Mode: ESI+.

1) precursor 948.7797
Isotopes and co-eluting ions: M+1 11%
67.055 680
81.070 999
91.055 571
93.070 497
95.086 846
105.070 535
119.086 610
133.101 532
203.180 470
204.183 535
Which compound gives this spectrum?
By mass alone: 133.101 C10H13+, 119.086 C9H11+, 105.070 C8H9+, 95.086 C7H11+, 93.070 C7H9+, 91.055 C7H7+, 81.070 C6H9+, 67.055 C5H7+. Often a marker: 91.055 (benzyl or tropylium); isomers are possible. Elutes at 19.4 min. CE 27.5.

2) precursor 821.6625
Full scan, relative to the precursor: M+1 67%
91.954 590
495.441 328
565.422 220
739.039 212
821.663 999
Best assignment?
Ion formula probably C51H90NaO6+. A better scan would help confirm this. Elutes at 19.4 min. CE 27.5.

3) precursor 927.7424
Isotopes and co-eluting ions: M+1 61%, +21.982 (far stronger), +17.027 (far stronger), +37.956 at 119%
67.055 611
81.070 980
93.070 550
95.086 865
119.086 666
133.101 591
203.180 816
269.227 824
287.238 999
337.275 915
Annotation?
Ion formula probably C61H99O6+. Elutes at 19.4 min. CE 27.5.
Peak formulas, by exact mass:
67.055 C5H7+
81.070 C6H9+
93.070 C7H9+
95.086 C7H11+
119.086 C9H11+
133.101 C10H13+
203.180 C15H23+
269.227 C20H29+
287.238 C20H31O+
337.275 C21H37O3+

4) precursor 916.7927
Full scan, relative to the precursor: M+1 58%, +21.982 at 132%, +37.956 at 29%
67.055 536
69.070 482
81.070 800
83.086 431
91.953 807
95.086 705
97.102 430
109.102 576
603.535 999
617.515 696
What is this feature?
Ion formula probably C57H106NO7+. Elutes at 19.4 min. CE 27.5.
Peak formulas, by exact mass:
67.055 C5H7+
69.070 C5H9+
81.070 C6H9+
83.086 C6H11+
95.086 C7H11+
97.102 C7H13+
109.102 C8H13+
603.535 C39H71O4+
617.515 C39H69O5+

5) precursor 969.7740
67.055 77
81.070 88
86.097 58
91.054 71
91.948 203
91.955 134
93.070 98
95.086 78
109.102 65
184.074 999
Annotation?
By mass alone: 109.102 C8H13+, 95.086 C7H11+, 93.070 C7H9+, 91.054 C7H7+, 86.097 C5H12N+, 81.070 C6H9+, 67.055 C5H7+. Elutes at 19.4 min. CE 27.5.

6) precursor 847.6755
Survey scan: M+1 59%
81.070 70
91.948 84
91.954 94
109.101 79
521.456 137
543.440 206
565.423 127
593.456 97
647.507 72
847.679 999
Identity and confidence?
Ion formula probably C53H92NaO6+. Elutes at 19.4 min. CE 27.5.
Peak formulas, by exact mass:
81.070 C6H9+
109.101 C8H13+
647.507 C41H68NaO4+
847.679 C53H92NaO6+ (precursor)

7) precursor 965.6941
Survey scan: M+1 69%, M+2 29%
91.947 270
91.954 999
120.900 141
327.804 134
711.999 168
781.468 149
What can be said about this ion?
Ion formula probably C61H98KO6+. Another ion of the same compound would help confirm this. Much of the strong signal is not assigned to this ion. Elutes at 19.4 min. CE 27.5.

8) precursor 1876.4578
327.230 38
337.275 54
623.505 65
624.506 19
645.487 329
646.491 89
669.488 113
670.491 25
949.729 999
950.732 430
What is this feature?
Ion formula C122H196NaO12+; adduct and structure open. Another ion of the same compound would help confirm this. Much of the strong signal is not assigned to this ion. Elutes at 19.4 min. CE 27.5.

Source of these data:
Sample origin: Mus musculus
Instrument: Thermo Q Exactive Orbitrap
Medium: high-fat diet
Material: blood plasma
Treatment: vehicle
Sample: chromatography: Reversed phase; Thermo Acclaim C30 (150 x 2.1mm,3um); diet: HFD; sample source: Plasma
Study: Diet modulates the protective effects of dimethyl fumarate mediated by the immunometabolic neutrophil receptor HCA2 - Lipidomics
